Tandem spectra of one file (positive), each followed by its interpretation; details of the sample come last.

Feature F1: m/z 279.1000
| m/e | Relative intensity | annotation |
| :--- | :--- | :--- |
| 70.065 | 1000 | C4H8N+ |
| 150.058 | 449 | C5H12NO2S+ |
| 104.053 | 437 | C4H10NS+ |
| 133.032 | 412 | C5H9O2S+ |
| 84.044 | 246 | C4H6NO+ |
| 261.087 | 222 |  |
| 84.081 | 211 | C5H10N+ |
| 120.081 | 185 | C8H10N+ |
| 234.113 | 184 |  |
| 56.050 | 165 | C3H6N+ |
| 262.109 | 154 |  |
| 86.097 | 60 | C5H12N+ |
| 128.071 | 57 | C6H10NO2+ |
| 163.062 | 56 |  |
| 130.086 | 50 | C6H12NO2+ |
| 156.102 | 50 | C8H14NO2+ |
| 131.058 | 47 |  |
| 91.055 | 45 | C7H7+ |
| 130.050 | 40 | C5H8NO3+ |
| 61.011 | 40 |  |
| 144.081 | 40 |  |
| 72.081 | 37 |  |
Likely gamma-Glutamylmethionine, CSCCC(NC(=O)CCC(N)C(=O)O)C(=O)O or a close isomer (C10H18N2O5S, [M+H]+). Likely class: Carboxylic acids and derivatives. Confidence 0.73. It comes off at 0.5 min.
Chance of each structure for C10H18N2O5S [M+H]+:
  gamma-Glutamylmethionine, CSCCC(NC(=O)CCC(N)C(=O)O)C(=O)O (0.27)
  other (0.73)

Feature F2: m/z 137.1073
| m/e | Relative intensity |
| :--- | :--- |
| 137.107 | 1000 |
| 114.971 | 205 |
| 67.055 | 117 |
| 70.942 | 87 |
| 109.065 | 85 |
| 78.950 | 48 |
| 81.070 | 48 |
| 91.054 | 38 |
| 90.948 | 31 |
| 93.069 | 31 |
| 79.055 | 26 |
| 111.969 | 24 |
The ion is C8H13N2+. May be an in-source fragment. It comes off at 1.3 min.

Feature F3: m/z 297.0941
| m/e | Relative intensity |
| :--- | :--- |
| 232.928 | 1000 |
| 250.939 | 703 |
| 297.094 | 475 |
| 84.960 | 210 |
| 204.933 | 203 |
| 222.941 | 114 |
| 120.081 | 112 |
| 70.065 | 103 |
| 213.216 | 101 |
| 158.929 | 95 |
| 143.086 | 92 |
Reads as inorganic or metal-containing ion. Confidence 0.80. It comes off at 2.3 min.

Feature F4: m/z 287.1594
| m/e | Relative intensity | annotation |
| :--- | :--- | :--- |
| 85.040 | 1000 | C3H5N2O+ |
| 172.060 | 895 | C7H10NO4+ |
| 173.064 | 142 |  |
| 144.066 | 127 | C6H10NO3+ |
| 70.065 | 82 | C4H8N+ |
| 164.822 | 70 |  |
| 209.115 | 70 |  |
| 162.814 | 68 |  |
| 165.211 | 65 |  |
| 150.854 | 60 |  |
| 68.880 | 49 |  |
Best ion formula, uncertain: C13H23N2O5+. This scan alone may not settle the call. Confidence 0.63. It comes off at 2.5 min.

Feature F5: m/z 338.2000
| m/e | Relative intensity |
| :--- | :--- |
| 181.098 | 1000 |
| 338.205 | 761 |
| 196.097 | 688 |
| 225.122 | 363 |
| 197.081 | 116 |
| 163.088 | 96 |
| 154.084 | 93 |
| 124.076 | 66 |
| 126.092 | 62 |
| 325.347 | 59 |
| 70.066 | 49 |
Fragments with one fitting formula: 126.092 C7H12NO+, 124.076 C7H10NO+. It comes off at 2.8 min.

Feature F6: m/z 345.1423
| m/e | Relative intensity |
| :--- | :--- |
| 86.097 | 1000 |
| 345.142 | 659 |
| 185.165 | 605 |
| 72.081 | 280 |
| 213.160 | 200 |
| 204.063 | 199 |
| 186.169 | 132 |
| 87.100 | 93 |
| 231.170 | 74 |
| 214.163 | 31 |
Formula candidates: C13H26KN2O6+ (77% of fragment height). Fragments with one fitting formula: 86.097 C5H12N+, 72.081 C4H10N+. Possible markers: 86.097 (leucine or isoleucine immonium). It comes off at 2.9 min.

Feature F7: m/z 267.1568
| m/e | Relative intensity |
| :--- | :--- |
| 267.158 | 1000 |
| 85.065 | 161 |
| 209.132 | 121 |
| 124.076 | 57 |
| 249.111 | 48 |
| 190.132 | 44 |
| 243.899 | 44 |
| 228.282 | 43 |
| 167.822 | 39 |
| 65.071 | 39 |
The ion is C13H24NaO4+. This scan alone may not settle the call. It comes off at 3.0 min.

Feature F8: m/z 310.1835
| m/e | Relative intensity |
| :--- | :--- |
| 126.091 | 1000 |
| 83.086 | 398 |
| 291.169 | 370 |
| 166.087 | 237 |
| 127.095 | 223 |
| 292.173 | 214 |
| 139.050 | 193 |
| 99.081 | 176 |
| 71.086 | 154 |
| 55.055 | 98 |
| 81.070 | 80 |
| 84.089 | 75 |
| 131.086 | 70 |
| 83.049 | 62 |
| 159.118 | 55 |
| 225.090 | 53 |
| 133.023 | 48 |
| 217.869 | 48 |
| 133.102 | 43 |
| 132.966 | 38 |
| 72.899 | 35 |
Neutral losses: H2O to 292.173. Fragments with one fitting formula: 166.087 C9H12NO2+, 131.086 C10H11+, 126.091 C7H12NO+, 99.081 C6H11O+, 83.086 C6H11+, 83.049 C5H7O+, 81.070 C6H9+, 71.086 C5H11+, 55.055 C4H7+. It comes off at 3.1 min.

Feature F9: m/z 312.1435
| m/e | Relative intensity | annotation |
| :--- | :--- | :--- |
| 124.076 | 1000 | C7H10NO+ |
| 166.086 | 359 | C9H12NO2+ |
| 248.900 | 213 |  |
| 312.144 | 178 | C15H22NO6+ (precursor) |
| 138.091 | 81 | C8H12NO+ |
| 294.132 | 80 |  |
| 234.113 | 63 | C13H16NO3+ (loss of C2H6O3) |
| 192.912 | 59 |  |
| 265.181 | 57 |  |
| 110.060 | 53 | C6H8NO+ |
| 276.125 | 42 |  |
| 309.193 | 38 |  |
| 220.904 | 37 |  |
| 164.013 | 35 |  |
| 189.172 | 33 |  |
| 60.942 | 30 |  |
Likely formula C15H21NO6 ([M+H]+, ion C15H22NO6+). Confidence 0.74. It comes off at 3.2 min.

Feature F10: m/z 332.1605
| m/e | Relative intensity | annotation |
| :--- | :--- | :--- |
| 332.161 | 1000 | C17H22N3O4+ (precursor) |
| 287.201 | 104 |  |
| 269.190 | 100 |  |
| 314.151 | 98 | C17H20N3O3+ (loss of H2O) |
| 107.086 | 96 | C8H11+ |
| 147.081 | 84 | C10H11O+ |
| 145.101 | 76 | C11H13+ |
| 315.196 | 71 |  |
| 95.086 | 67 | C7H11+ |
| 267.174 | 61 |  |
| 81.070 | 60 | C6H9+ |
| 93.070 | 57 | C7H9+ |
| 147.117 | 55 | C11H15+ |
| 145.065 | 54 | C10H9O+ |
| 121.102 | 52 | C9H13+ |
| 175.112 | 52 | C12H15O+ |
| 315.233 | 51 |  |
| 209.105 | 50 | C11H15NO3+• |
| 297.222 | 49 |  |
| 133.102 | 47 | C10H13+ |
| 105.070 | 46 | C8H9+ |
| 164.107 | 45 | C10H14NO+ |
Best ion formula, uncertain: C17H22N3O4+. This spectrum alone may not be enough to confirm it. Confidence 0.58. It comes off at 3.5 min.
Chance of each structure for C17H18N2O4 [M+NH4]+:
  DMCM, CCc1c(C(=O)OC)ncc2[nH]c3cc(OC)c(OC)cc3c12 (0.10)
  other (0.90)

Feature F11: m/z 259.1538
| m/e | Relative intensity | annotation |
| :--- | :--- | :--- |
| 125.096 | 1000 | C8H13O+ |
| 97.101 | 702 | C7H13+ |
| 203.128 | 387 | C10H19O4+ (loss of C3H4O) |
| 189.112 | 371 | C9H17O4+ (loss of C4H6O) |
| 259.155 | 317 | C13H23O5+ (precursor) |
| 107.086 | 240 | C8H11+ |
| 55.055 | 184 | C4H7+ |
| 135.081 | 177 | C9H11O+ |
| 83.086 | 169 | C6H11+ |
| 153.091 | 116 | C9H13O2+ |
| 171.102 | 114 | C9H15O3+ (loss of C4H8O2) |
| 57.034 | 112 | C3H5O+ |
| 67.055 | 91 | C5H7+ |
| 79.054 | 89 | C6H7+ |
| 213.129 | 81 |  |
| 81.070 | 74 | C6H9+ |
| 171.117 | 63 |  |
| 93.070 | 56 | C7H9+ |
| 69.034 | 46 | C4H5O+ |
| 213.164 | 46 |  |
| 157.123 | 43 | C9H17O2+ |
| 109.101 | 42 | C8H13+ |
Likely formula C13H22O5 ([M+H]+, ion C13H23O5+). Likely class: Fatty Acyls. Confidence 0.87. It comes off at 3.8 min.
Chance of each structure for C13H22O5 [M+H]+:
  COC(=O)CCCCCCCC(=O)OCC1CO1 (in silico) (0.05)
  9-[(3-methyloxiran-2-yl)methoxy]-9-oxononanoic acid, CC1OC1COC(=O)CCCCCCCC(=O)O (0.04)
  10-(oxiran-2-ylmethoxy)-10-oxodecanoic acid, O=C(O)CCCCCCCCC(=O)OCC1CO1 (0.03)
  other (0.88)

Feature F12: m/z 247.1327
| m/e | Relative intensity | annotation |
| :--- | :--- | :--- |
| 229.159 | 1000 |  |
| 201.164 | 953 |  |
| 109.101 | 790 | C8H13+ |
| 95.085 | 557 | C7H11+ |
| 159.117 | 478 | C12H15+ (loss of C3H4O3) |
| 145.101 | 457 | C11H13+ |
| 173.096 | 433 | C12H13O+ (loss of C3H6O2) |
| 123.044 | 383 | C7H7O2+ |
| 187.149 | 369 |  |
| 123.080 | 345 | C8H11O+ |
| 107.086 | 327 | C8H11+ |
| 219.175 | 308 |  |
| 81.070 | 305 | C6H9+ |
| 119.086 | 294 | C9H11+ |
| 124.087 | 266 |  |
| 201.128 | 245 | C14H17O+ (loss of CH2O2) |
| 123.117 | 234 | C9H15+ |
| 159.081 | 234 | C11H11O+ (loss of C4H8O2) |
| 131.086 | 234 | C10H11+ |
| 202.131 | 223 |  |
| 187.112 | 223 | C13H15O+ (loss of C2H4O2) |
| 93.070 | 218 | C7H9+ |
Likely formula C15H18O3 ([M+H]+, ion C15H19O3+). Confidence 0.73. It comes off at 4.0 min.
Chance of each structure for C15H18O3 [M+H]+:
  Leucodin, CC1=CC(=O)C2=C(C)CCC3C(C)C(=O)OC3C12 (0.15)
  other (0.85)

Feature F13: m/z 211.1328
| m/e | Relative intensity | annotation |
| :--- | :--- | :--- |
| 147.117 | 1000 | C11H15+ (loss of CH2O2 + H2O) |
| 128.951 | 702 |  |
| 105.070 | 627 | C8H9+ |
| 119.086 | 584 | C9H11+ (loss of C3H8O3) |
| 169.101 | 466 |  |
| 81.070 | 396 | C6H9+ |
| 155.086 | 269 |  |
| 88.953 | 247 |  |
| 157.102 | 238 | C12H13+ (loss of 3 H2O) |
| 81.034 | 230 | C5H5O+ |
| 146.962 | 230 |  |
| 95.086 | 225 | C7H11+ |
| 67.055 | 219 | C5H7+ |
| 91.054 | 204 | C7H7+ |
| 193.123 | 178 | C12H17O2+ (loss of H2O) |
| 175.113 | 178 | C12H15O+ (loss of 2 H2O) |
| 133.101 | 143 | C10H13+ (loss of C2H6O3) |
| 71.050 | 123 | C4H7O+ |
| 111.934 | 120 |  |
| 55.055 | 118 | C4H7+ |
| 93.070 | 115 | C7H9+ |
| 83.086 | 114 | C6H11+ |
Likely formula C12H18O3 ([M+H]+, ion C12H19O3+). Confidence 0.73. It comes off at 4.1 min.

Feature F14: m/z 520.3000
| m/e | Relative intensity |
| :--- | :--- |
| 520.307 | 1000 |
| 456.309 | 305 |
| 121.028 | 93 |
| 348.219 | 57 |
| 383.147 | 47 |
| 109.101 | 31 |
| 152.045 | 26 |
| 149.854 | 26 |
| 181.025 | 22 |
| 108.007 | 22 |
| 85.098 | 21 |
Fragments with one fitting formula: 152.045 C6H6N3O2+, 109.101 C8H13+. It comes off at 4.3 min.

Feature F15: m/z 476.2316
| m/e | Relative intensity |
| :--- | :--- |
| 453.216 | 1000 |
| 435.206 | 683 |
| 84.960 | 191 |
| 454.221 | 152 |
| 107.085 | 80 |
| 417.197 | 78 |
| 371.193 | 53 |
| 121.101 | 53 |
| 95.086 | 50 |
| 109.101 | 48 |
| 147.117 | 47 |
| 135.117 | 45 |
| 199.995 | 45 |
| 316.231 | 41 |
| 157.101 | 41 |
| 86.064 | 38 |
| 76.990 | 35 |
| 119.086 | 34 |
Fragments with one fitting formula: 121.101 C9H13+, 107.085 C8H11+. It comes off at 4.3 min.

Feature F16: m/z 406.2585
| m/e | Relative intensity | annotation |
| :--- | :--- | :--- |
| 149.096 | 1000 | C10H13O+ |
| 406.260 | 491 | C23H36NO5+ (precursor) |
| 95.086 | 108 | C7H11+ |
| 81.070 | 94 | C6H9+ |
| 159.118 | 75 | C12H15+ |
| 60.081 | 71 | C3H10N+ |
| 173.133 | 71 | C13H17+ |
| 135.117 | 67 | C10H15+ |
| 197.133 | 63 | C15H17+ |
| 158.995 | 54 |  |
| 109.101 | 54 | C8H13+ |
| 144.103 | 48 | C7H14NO2+ |
| 94.872 | 45 |  |
| 65.901 | 41 |  |
Best ion formula, uncertain: C23H36NO5+. Confidence 0.59. It comes off at 4.7 min.

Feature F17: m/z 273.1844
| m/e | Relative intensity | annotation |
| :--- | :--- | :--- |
| 273.185 | 1000 | C18H25O2+ (precursor) |
| 255.212 | 321 |  |
| 255.174 | 178 | C18H23O+ (loss of H2O) |
| 227.142 | 172 | C16H19O+ (loss of C2H6O) |
| 95.086 | 170 | C7H11+ |
| 119.086 | 167 | C9H11+ |
| 133.102 | 164 | C10H13+ |
| 159.117 | 159 | C12H15+ |
| 145.101 | 153 | C11H13+ |
| 147.117 | 152 | C11H15+ |
| 161.133 | 151 | C12H17+ |
| 171.117 | 146 | C13H15+ |
| 157.102 | 144 | C12H13+ |
| 81.070 | 142 | C6H9+ |
| 107.085 | 136 | C8H11+ |
| 189.128 | 119 | C13H17O+ (loss of C5H8O) |
| 149.097 | 111 | C10H13O+ |
| 213.163 | 106 |  |
| 227.181 | 104 | C17H23+ (loss of CH2O2) |
| 131.086 | 93 | C10H11+ |
| 175.111 | 93 | C12H15O+ (loss of C6H10O) |
| 147.081 | 86 | C10H11O+ |
The ion is C18H25O2+. Confidence 0.98. It comes off at 4.7 min.

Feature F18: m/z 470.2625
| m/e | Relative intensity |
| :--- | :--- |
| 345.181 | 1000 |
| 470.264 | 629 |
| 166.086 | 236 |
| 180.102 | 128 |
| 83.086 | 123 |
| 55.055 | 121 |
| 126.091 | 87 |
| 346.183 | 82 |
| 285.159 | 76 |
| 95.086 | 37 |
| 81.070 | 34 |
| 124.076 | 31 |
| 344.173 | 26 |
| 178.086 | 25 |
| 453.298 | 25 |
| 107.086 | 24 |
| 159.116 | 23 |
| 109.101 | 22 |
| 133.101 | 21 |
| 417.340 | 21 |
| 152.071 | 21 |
Fragments with one fitting formula: 126.091 C7H12NO+, 83.086 C6H11+, 55.055 C4H7+. It comes off at 5.2 min.

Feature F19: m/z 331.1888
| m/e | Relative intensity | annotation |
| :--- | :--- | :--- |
| 287.199 | 1000 |  |
| 269.190 | 752 | C19H25O+ (loss of CH2O3) |
| 315.196 | 526 |  |
| 211.148 | 406 | C16H19+ |
| 133.101 | 214 | C10H13+ |
| 107.086 | 211 | C8H11+ |
| 147.116 | 181 | C11H15+ |
| 93.070 | 172 | C7H9+ |
| 109.101 | 166 | C8H13+ |
| 251.181 | 165 | C19H23+ (loss of CH4O4) |
| 193.123 | 163 | C12H17O2+ |
| 259.168 | 150 |  |
| 119.086 | 146 | C9H11+ |
| 81.070 | 140 | C6H9+ |
| 105.070 | 130 | C8H9+ |
| 95.085 | 122 | C7H11+ |
| 189.128 | 116 | C13H17O+ |
| 215.144 | 114 | C15H19O+ |
| 171.118 | 111 | C13H15+ |
| 153.090 | 103 | C9H13O2+ |
| 231.141 | 101 |  |
| 143.086 | 100 | C11H11+ |
Best ion formula, uncertain: C20H27O4+. This scan alone may not settle the call. Confidence 0.73. It comes off at 5.4 min.
Chance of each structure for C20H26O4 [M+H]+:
  CC(C)C1=CC(=O)C2=C(CCC3C(C)(C(=O)O)CCCC23C)C1=O (0.07)
  CC(CO)c1ccc2c(c1)C(=O)CC1C(C)(C(=O)O)CCCC21C (in silico) (0.03)
  CC1C2=CC(=O)OC2=CC2C1CCC1C(C)(C(=O)O)CCCC21C (0.03)
  CC1(C(=O)O)CCCC2(C)C1CCC1(C)c3cocc3C(=O)CC12 (0.03)
  other (0.84)

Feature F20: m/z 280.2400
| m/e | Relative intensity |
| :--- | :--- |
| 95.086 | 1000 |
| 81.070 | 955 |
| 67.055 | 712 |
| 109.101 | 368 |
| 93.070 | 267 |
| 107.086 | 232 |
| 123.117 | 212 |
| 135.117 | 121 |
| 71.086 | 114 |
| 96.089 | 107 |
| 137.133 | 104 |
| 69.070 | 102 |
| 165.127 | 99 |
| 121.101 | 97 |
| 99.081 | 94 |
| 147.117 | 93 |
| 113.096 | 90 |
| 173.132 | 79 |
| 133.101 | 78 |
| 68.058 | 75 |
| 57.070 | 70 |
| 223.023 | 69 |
Best ion formula, uncertain: C16H35KN+. Another ion of the same compound would help confirm this. It comes off at 5.5 min.

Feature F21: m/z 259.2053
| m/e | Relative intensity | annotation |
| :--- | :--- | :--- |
| 259.206 | 1000 | C18H27O+ (precursor) |
| 57.070 | 306 | C4H9+ |
| 136.112 | 280 |  |
| 173.133 | 222 | C13H17+ (loss of C5H10O) |
| 71.086 | 219 | C5H11+ |
| 145.101 | 186 | C11H13+ |
| 157.101 | 163 | C12H13+ |
| 147.117 | 161 | C11H15+ |
| 81.070 | 116 | C6H9+ |
| 57.009 | 113 |  |
| 59.966 | 101 |  |
Best ion formula, uncertain: C18H27O+. Confidence 0.82. It comes off at 5.7 min.
Chance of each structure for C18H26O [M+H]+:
  2-[(4-tert-butylphenyl)methyl]-5-ethylcyclopentan-1-one, CCC1CCC(Cc2ccc(C(C)(C)C)cc2)C1=O (0.07)
  7-bicyclo[4.1.0]heptanyl-[4-(2-methylpropyl)phenyl]methanol, CC(C)Cc1ccc(C(O)C2C3CCCCC32)cc1 (0.04)
  1-(1,2,2,3-tetramethyl-3-propan-2-ylinden-1-yl)ethanone, CC(=O)C1(C)c2ccccc2C(C)(C(C)C)C1(C)C (0.04)
  other (0.85)

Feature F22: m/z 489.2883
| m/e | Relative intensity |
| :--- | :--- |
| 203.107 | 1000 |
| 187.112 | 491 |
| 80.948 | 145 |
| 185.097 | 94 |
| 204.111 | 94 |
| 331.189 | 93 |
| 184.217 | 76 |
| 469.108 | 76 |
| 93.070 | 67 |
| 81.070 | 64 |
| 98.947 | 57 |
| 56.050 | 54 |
Fragments with one fitting formula: 93.070 C7H9+, 81.070 C6H9+, 56.050 C3H6N+. It comes off at 5.7 min.

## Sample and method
Source: Rattus norvegicus
Mass spectrometer: Q Exactive
Preparation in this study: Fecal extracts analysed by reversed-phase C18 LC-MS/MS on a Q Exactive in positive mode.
Material: feces
Treatment: control diet
Setting: normal light-dark cycle
Study: ONR Primary - Rat - fecal
Keywords: ONR, Stool, metabolomics, sleep, GNPS
